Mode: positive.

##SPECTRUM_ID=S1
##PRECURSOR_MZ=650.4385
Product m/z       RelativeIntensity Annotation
86.0964           375               C5H12N+
124.9998          245               C2H6O4P+
184.0734          1000              C5H15NO4P+
650.4379          222               C33H65NO9P+ (precursor)
Assignment: Probably PC 25:1;O, C33H65NO9P, as [M]+.

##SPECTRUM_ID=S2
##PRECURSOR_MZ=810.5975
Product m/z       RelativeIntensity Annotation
86.0965           55                C5H12N+
90.0674           50
95.0855           14                C7H11+
97.1011           6
109.1012          8                 C8H13+
146.9820          126               C2H5NaO4P+
550.4911          9
605.5516          17                C39H73O4+
627.5322          67                C39H72NaO4+
628.5343          6
751.5250          164               C41H77NaO8P+
752.5244          16
810.5981          1000              C44H86NNaO8P+ (precursor)
Assignment: Tentatively the lipid PC 36:1 (C44H86NO8P, [M+Na]+). A better scan would help confirm this.

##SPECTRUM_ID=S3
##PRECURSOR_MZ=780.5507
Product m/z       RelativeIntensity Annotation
754.5352          316               C40H78NNaO8P+
755.5385          137
756.5417          38
757.5445          7
780.5507          1000              C42H80NNaO8P+ (precursor)
Assignment: Ion C42H80NNaO8P+, likely [M+Na]+ of C42H80NO8P; structure open. Class: Glycerophospholipids. A better scan would help confirm this.

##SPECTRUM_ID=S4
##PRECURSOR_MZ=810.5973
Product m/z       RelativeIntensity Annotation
146.9820          131               C2H5NaO4P+
627.5320          92                C39H72NaO4+
751.5241          188               C41H77NaO8P+
810.5978          1000              C44H86NNaO8P+ (precursor)
Assignment: Tentatively the lipid PC 36:1 (C44H86NO8P, [M+Na]+).

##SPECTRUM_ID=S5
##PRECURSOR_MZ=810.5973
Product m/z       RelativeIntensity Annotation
86.0964           57                C5H12N+
90.0663           52
146.9819          120               C2H5NaO4P+
550.4913          103
627.5321          84                C39H72NaO4+
751.5242          178               C41H77NaO8P+
810.5981          1000              C44H86NNaO8P+ (precursor)
Assignment: Tentatively the lipid PC 36:1 (C44H86NO8P, [M+Na]+). A better scan would help confirm this.

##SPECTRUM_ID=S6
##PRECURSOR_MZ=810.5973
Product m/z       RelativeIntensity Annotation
86.0965           73                C5H12N+
90.0675           49
146.9820          149               C2H5NaO4P+
627.5317          93                C39H72NaO4+
751.5243          200               C41H77NaO8P+
810.5978          1000              C44H86NNaO8P+ (precursor)
Assignment: Tentatively the lipid PC 36:1 (C44H86NO8P, [M+Na]+). A better scan would help confirm this.

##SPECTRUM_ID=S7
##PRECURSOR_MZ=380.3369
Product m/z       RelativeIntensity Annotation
89.0597           351
133.0860          149
195.1227          203               C8H19O5+
363.3107          1000              C20H43O5+
Assignment: Likely 3,6,9,12-Tetraoxatetracosan-1-ol, CCCCCCCCCCCCOCCOCCOCCOCCO or a close isomer (C20H42O5, [M+NH4]+). Class: Organooxygen compounds.
Possible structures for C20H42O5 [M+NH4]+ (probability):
- 3,6,9,12-Tetraoxatetracosan-1-ol, CCCCCCCCCCCCOCCOCCOCCOCCO, p=0.75
- 2-[2-[2-[2-(9-methylundecoxy)ethoxy]ethoxy]ethoxy]ethanol, CCC(C)CCCCCCCCOCCOCCOCCOCCO, p=0.03
- 2-[2-[2-[2-(10-methylundecoxy)ethoxy]ethoxy]ethoxy]ethanol, CC(C)CCCCCCCCCOCCOCCOCCOCCO, p=0.03
- not listed, p=0.19

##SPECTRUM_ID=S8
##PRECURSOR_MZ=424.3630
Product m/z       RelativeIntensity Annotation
57.0699           575               C4H9+
71.0855           383               C5H11+
89.0597           1000
133.0860          417
407.3369          604               C22H47O6+
Assignment: Likely Laureth-5, CCCCCCCCCCCCOCCOCCOCCOCCOCCO or a close isomer (C22H46O6, [M+NH4]+). Class: Organooxygen compounds.
Possible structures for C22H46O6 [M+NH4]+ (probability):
- Laureth-5, CCCCCCCCCCCCOCCOCCOCCOCCOCCO, p=0.75
- not listed, p=0.25

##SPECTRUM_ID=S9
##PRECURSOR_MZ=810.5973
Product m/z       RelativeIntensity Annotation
86.0964           64                C5H12N+
90.0673           50
146.9819          119               C2H5NaO4P+
550.4914          44
627.5319          83                C39H72NaO4+
751.5243          184               C41H77NaO8P+
810.5977          1000              C44H86NNaO8P+ (precursor)
Assignment: Tentatively the lipid PC 36:1 (C44H86NO8P, [M+Na]+). A better scan would help confirm this.

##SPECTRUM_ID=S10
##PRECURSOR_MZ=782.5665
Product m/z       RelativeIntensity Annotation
86.0964           69                C5H12N+
86.9518           52
146.9819          137               C2H5NaO4P+
599.5017          100
723.4931          194               C39H73NaO8P+
782.5668          1000              C42H82NNaO8P+ (precursor)
Assignment: Probably PC 34:1, C42H82NO8P, as [M+Na]+.

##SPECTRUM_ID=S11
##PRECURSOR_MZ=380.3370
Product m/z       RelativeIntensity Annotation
89.0597           290
133.0860          106
195.1228          155               C8H19O5+
363.3107          1000              C20H43O5+
Assignment: Likely 3,6,9,12-Tetraoxatetracosan-1-ol, CCCCCCCCCCCCOCCOCCOCCOCCO or a close isomer (C20H42O5, [M+NH4]+). Class: Organooxygen compounds.
Possible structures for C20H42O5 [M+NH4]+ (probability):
- 3,6,9,12-Tetraoxatetracosan-1-ol, CCCCCCCCCCCCOCCOCCOCCOCCO, p=0.75
- 2-[2-[2-[2-(9-methylundecoxy)ethoxy]ethoxy]ethoxy]ethanol, CCC(C)CCCCCCCCOCCOCCOCCOCCO, p=0.03
- 2-[2-[2-[2-(10-methylundecoxy)ethoxy]ethoxy]ethoxy]ethanol, CC(C)CCCCCCCCCOCCOCCOCCOCCO, p=0.03
- not listed, p=0.19

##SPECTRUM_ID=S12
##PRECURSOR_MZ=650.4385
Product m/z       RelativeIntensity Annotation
86.0964           379               C5H12N+
124.9999          253               C2H6O4P+
184.0734          1000              C5H15NO4P+
650.4388          235               C33H65NO9P+ (precursor)
Assignment: Probably PC 25:1;O, C33H65NO9P, as [M]+.

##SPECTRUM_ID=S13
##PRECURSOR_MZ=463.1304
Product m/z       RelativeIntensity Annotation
223.0638          1000
225.0433          399
297.0821          505               C20H10FN2+
299.0620          754               C16H9F2N2O2+
Assignment: Tentative composition C23H22F3N2O3S+.

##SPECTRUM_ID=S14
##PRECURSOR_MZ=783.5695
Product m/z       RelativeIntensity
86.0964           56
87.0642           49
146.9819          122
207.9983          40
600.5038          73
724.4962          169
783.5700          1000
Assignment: Tentative composition C42H82NNaO8P+. Class: Glycerophospholipids. The selected precursor is its M+1 isotope peak.

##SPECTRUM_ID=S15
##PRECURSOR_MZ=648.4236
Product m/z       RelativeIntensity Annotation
86.0964           394               C5H12N+
124.9998          257               C2H6O4P+
184.0733          1000              C5H15NO4P+
648.4229          208               C33H63NO9P+ (precursor)
Assignment: Tentative composition C33H63NO9P+.
